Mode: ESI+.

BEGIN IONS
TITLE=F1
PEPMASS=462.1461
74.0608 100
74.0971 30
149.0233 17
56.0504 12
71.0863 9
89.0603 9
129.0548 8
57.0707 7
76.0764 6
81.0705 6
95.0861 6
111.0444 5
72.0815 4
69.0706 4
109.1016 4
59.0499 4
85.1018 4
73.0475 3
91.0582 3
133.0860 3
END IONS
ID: Small ions: 129.0548 C6H9O3+, 95.0861 C7H11+, 89.0603 C4H9O2+, 81.0705 C6H9+, 76.0764 C3H10NO+, 74.0971 C4H12N+, 74.0608 C3H8NO+, 71.0863 C5H11+, 57.0707 C4H9+. No confident formula. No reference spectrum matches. tR 63.7 min.

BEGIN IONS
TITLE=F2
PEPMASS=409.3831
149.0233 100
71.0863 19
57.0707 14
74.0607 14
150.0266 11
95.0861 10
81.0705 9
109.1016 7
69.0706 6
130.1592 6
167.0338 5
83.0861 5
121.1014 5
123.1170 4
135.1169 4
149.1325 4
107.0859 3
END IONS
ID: Small ions: 130.1592 C8H20N+, 109.1016 C8H13+, 95.0861 C7H11+, 81.0705 C6H9+, 74.0607 C3H8NO+, 71.0863 C5H11+, 69.0706 C5H9+, 57.0707 C4H9+. No confident formula. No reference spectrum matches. tR 63.6 min.

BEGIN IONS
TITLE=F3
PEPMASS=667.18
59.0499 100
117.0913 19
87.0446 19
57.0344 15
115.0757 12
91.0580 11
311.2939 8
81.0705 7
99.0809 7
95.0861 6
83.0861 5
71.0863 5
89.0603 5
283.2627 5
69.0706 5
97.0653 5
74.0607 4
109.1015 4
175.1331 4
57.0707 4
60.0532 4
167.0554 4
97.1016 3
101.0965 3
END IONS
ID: Small ions: 117.0913 C6H13O2+, 115.0757 C6H11O2+, 99.0809 C6H11O+, 95.0861 C7H11+, 87.0446 C4H7O2+, 83.0861 C6H11+, 81.0705 C6H9+, 59.0499 C3H7O+, 57.0344 C3H5O+. No confident formula. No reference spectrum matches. tR 63.7 min.

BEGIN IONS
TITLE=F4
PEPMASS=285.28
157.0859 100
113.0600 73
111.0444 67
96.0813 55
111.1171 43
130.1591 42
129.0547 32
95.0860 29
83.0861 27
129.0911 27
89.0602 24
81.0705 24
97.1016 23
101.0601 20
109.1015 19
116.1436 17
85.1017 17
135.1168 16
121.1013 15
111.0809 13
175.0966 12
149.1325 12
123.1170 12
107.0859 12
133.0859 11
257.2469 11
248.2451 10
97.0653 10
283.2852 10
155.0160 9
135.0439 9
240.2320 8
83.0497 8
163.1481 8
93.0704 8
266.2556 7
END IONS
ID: Small ions: 111.1171 C8H15+, 101.0601 C5H9O2+, 97.1016 C7H13+, 89.0602 C4H9O2+, 85.1017 C6H13+, 83.0861 C6H11+, 83.0497 C5H7O+, 81.0705 C6H9+. Often a marker: 89.0602 (polyethylene glycol unit); isomers are possible. No confident formula. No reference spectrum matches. tR 63.7 min.

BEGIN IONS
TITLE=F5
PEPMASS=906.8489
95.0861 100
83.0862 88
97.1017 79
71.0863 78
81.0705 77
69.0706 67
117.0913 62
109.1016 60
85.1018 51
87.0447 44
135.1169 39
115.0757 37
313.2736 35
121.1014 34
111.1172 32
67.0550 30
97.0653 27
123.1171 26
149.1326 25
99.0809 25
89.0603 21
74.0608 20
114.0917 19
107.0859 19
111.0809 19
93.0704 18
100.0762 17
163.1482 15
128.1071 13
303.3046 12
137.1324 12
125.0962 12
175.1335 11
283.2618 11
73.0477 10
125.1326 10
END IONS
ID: Small ions: 163.1482 C12H19+, 149.1326 C11H17+, 137.1324 C10H17+, 135.1169 C10H15+, 125.1326 C9H17+, 123.1171 C9H15+, 121.1014 C9H13+, 117.0913 C6H13O2+, 115.0757 C6H11O2+, 114.0917 C6H12NO+, 111.1172 C8H15+, 111.0809 C7H11O+, 109.1016 C8H13+, 107.0859 C8H11+, 100.0762 C5H10NO+, 99.0809 C6H11O+, 97.1017 C7H13+, 97.0653 C6H9O+, 95.0861 C7H11+, 93.0704 C7H9+, 89.0603 C4H9O2+, 87.0447 C4H7O2+, 85.1018 C6H13+, 83.0862 C6H11+, 81.0705 C6H9+, 74.0608 C3H8NO+, 71.0863 C5H11+, 69.0706 C5H9+, 67.0550 C5H7+. Often a marker: 89.0603 (polyethylene glycol unit); isomers are possible. No confident formula. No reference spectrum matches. tR 63.5 min.

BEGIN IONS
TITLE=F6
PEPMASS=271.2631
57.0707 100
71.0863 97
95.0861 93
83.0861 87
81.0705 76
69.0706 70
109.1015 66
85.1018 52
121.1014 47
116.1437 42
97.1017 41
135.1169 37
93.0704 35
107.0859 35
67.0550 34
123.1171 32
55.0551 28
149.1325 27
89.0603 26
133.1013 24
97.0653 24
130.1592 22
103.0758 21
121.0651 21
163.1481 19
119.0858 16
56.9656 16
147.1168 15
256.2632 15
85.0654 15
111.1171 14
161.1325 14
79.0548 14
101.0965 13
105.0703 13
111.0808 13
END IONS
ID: Small ions: 111.1171 C8H15+, 103.0758 C5H11O2+, 101.0965 C6H13O+, 97.1017 C7H13+, 89.0603 C4H9O2+, 85.1018 C6H13+, 85.0654 C5H9O+, 83.0861 C6H11+, 71.0863 C5H11+, 69.0706 C5H9+, 67.0550 C5H7+, 57.0707 C4H9+. Often a marker: 89.0603 (polyethylene glycol unit); isomers are possible. No confident formula. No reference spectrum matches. tR 63.5 min.

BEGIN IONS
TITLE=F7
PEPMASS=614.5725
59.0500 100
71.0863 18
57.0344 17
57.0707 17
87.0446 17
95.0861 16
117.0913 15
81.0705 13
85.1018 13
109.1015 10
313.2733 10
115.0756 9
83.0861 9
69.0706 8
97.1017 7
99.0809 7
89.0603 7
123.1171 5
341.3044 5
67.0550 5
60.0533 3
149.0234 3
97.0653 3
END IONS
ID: Small ions: 123.1171 C9H15+, 117.0913 C6H13O2+, 115.0756 C6H11O2+, 109.1015 C8H13+, 99.0809 C6H11O+, 97.1017 C7H13+, 95.0861 C7H11+, 89.0603 C4H9O2+, 87.0446 C4H7O2+, 85.1018 C6H13+, 83.0861 C6H11+, 81.0705 C6H9+, 71.0863 C5H11+, 69.0706 C5H9+, 59.0500 C3H7O+, 57.0707 C4H9+, 57.0344 C3H5O+. No confident formula. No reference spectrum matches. tR 63.6 min.

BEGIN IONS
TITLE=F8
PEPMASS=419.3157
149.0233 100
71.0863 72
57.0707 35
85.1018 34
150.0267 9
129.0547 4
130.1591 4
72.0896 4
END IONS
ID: Small ions: 85.1018 C6H13+, 71.0863 C5H11+, 57.0707 C4H9+. No confident formula. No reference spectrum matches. tR 63.6 min.

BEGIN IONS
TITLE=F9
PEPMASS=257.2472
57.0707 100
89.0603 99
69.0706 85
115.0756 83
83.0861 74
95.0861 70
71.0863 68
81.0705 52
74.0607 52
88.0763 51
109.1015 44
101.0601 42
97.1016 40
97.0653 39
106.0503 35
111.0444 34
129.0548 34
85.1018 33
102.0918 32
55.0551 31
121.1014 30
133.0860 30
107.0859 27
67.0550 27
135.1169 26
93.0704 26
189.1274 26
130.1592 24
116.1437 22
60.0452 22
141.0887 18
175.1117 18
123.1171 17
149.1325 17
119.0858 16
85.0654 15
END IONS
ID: Small ions: 115.0756 C6H11O2+, 101.0601 C5H9O2+, 97.1016 C7H13+, 89.0603 C4H9O2+, 85.1018 C6H13+, 85.0654 C5H9O+, 83.0861 C6H11+, 71.0863 C5H11+, 69.0706 C5H9+, 57.0707 C4H9+. Often a marker: 89.0603 (polyethylene glycol unit); isomers are possible. No confident formula. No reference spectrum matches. tR 63.6 min.

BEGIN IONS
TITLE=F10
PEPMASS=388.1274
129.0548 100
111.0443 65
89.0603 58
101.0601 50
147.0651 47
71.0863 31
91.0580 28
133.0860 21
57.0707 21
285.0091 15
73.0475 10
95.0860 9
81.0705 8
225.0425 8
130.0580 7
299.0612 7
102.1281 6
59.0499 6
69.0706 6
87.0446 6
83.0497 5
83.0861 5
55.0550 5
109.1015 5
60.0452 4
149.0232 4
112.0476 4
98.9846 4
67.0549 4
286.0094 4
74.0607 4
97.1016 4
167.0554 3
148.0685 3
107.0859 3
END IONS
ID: Small ions: 129.0548 C6H9O3+, 111.0443 C6H7O2+, 102.1281 C6H16N+, 101.0601 C5H9O2+, 95.0860 C7H11+, 89.0603 C4H9O2+, 87.0446 C4H7O2+, 83.0497 C5H7O+, 81.0705 C6H9+, 71.0863 C5H11+, 69.0706 C5H9+, 59.0499 C3H7O+, 57.0707 C4H9+. Often a marker: 89.0603 (polyethylene glycol unit); isomers are possible. No confident formula. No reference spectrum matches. tR 63.6 min.

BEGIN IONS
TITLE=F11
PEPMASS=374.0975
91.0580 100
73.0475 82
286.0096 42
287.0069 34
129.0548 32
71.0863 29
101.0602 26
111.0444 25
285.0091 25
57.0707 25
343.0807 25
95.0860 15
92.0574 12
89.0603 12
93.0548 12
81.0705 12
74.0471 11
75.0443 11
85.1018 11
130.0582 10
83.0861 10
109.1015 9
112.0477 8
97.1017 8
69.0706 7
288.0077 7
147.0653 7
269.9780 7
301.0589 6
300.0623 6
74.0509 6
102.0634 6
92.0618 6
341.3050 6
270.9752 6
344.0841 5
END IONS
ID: Small ions: 129.0548 C6H9O3+, 111.0444 C6H7O2+, 109.1015 C8H13+, 101.0602 C5H9O2+, 97.1017 C7H13+, 95.0860 C7H11+, 93.0548 C3H9O3+, 89.0603 C4H9O2+, 85.1018 C6H13+, 83.0861 C6H11+, 81.0705 C6H9+, 75.0443 C3H7O2+, 71.0863 C5H11+, 69.0706 C5H9+, 57.0707 C4H9+. No confident formula. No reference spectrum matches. tR 63.5 min.

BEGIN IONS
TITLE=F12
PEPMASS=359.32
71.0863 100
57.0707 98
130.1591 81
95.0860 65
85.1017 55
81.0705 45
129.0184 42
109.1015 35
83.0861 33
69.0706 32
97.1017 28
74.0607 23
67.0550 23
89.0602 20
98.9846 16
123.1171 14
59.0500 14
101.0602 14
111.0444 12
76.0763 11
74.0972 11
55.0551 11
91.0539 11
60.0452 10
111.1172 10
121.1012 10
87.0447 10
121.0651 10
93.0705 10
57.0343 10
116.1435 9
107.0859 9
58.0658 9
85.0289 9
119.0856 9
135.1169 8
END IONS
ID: Small ions: 135.1169 C10H15+, 130.1591 C8H20N+, 123.1171 C9H15+, 121.1012 C9H13+, 121.0651 C8H9O+, 119.0856 C9H11+, 116.1435 C7H18N+, 111.1172 C8H15+, 111.0444 C6H7O2+, 109.1015 C8H13+, 107.0859 C8H11+, 101.0602 C5H9O2+, 97.1017 C7H13+, 95.0860 C7H11+, 93.0705 C7H9+, 89.0602 C4H9O2+, 87.0447 C4H7O2+, 85.1017 C6H13+, 85.0289 C4H5O2+, 83.0861 C6H11+, 81.0705 C6H9+, 76.0763 C3H10NO+, 74.0972 C4H12N+, 74.0607 C3H8NO+, 71.0863 C5H11+, 69.0706 C5H9+, 67.0550 C5H7+, 60.0452 C2H6NO+, 59.0500 C3H7O+, 58.0658 C3H8N+, 57.0707 C4H9+, 57.0343 C3H5O+, 55.0551 C4H7+. Often a marker: 89.0602 (polyethylene glycol unit); isomers are possible. No confident formula. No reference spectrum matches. tR 63.6 min.

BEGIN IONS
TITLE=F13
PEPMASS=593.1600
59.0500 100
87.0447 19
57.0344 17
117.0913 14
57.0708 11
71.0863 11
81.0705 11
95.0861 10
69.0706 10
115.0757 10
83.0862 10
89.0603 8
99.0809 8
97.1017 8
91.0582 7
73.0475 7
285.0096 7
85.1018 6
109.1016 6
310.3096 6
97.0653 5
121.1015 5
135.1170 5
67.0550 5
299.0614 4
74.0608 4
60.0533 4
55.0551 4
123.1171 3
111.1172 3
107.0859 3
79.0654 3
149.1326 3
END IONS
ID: Reads as siloxane background ion. This scan alone may not settle the call. tR 63.5 min.

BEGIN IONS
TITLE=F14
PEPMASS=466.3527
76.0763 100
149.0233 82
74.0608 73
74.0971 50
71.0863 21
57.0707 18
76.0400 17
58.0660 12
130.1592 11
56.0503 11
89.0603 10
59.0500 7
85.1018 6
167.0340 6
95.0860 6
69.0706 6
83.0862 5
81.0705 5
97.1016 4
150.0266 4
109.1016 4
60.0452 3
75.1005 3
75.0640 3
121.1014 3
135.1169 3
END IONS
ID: Small ions: 130.1592 C8H20N+, 95.0860 C7H11+, 89.0603 C4H9O2+, 85.1018 C6H13+, 83.0862 C6H11+, 76.0763 C3H10NO+, 76.0400 C2H6NO2+, 74.0971 C4H12N+, 74.0608 C3H8NO+, 71.0863 C5H11+, 69.0706 C5H9+, 59.0500 C3H7O+, 58.0660 C3H8N+, 57.0707 C4H9+. No confident formula. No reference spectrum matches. tR 63.5 min.

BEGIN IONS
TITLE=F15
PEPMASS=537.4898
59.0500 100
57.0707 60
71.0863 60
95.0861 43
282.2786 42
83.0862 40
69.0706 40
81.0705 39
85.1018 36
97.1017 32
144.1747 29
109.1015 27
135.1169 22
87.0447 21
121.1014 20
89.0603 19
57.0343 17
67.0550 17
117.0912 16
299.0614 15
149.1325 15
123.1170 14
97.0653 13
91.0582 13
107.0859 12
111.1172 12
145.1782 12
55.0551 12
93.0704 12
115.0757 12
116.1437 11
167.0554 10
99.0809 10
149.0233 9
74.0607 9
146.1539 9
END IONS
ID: Small ions: 149.1325 C11H17+, 146.1539 C8H20NO+, 144.1747 C9H22N+, 135.1169 C10H15+, 123.1170 C9H15+, 121.1014 C9H13+, 117.0912 C6H13O2+, 116.1437 C7H18N+, 115.0757 C6H11O2+, 111.1172 C8H15+, 109.1015 C8H13+, 107.0859 C8H11+, 99.0809 C6H11O+, 97.1017 C7H13+, 97.0653 C6H9O+, 95.0861 C7H11+, 93.0704 C7H9+, 89.0603 C4H9O2+, 87.0447 C4H7O2+, 85.1018 C6H13+, 83.0862 C6H11+, 81.0705 C6H9+, 74.0607 C3H8NO+, 71.0863 C5H11+, 69.0706 C5H9+, 67.0550 C5H7+, 59.0500 C3H7O+, 57.0707 C4H9+, 57.0343 C3H5O+. Often a marker: 89.0603 (polyethylene glycol unit); isomers are possible. No confident formula. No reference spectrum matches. tR 63.5 min.

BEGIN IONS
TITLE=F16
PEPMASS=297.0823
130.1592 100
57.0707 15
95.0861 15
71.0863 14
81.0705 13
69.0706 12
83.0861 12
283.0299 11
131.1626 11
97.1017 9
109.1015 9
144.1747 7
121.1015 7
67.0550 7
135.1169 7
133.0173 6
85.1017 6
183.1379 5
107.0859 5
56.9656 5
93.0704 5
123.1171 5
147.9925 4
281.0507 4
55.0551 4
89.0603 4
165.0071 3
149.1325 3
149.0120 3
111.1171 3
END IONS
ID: Small ions: 95.0861 C7H11+, 85.1017 C6H13+, 83.0861 C6H11+, 81.0705 C6H9+, 71.0863 C5H11+, 69.0706 C5H9+, 67.0550 C5H7+, 57.0707 C4H9+. No confident formula. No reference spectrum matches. tR 63.5 min.

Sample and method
Organism: Theonella swinhoei
MS platform: Q Exactive
Preparation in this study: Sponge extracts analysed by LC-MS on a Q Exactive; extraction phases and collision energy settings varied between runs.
Study design: Extracts of Theonella swinhoei (white chemotype) sponges from Israel and Japan were analysed by LC-MS to study production of theonellamide peptides. Runs cover whole sponge, separated cell fractions and different extraction or acquisition settings.
Project: Theonella swinhoei (white chemotype)
MassIVE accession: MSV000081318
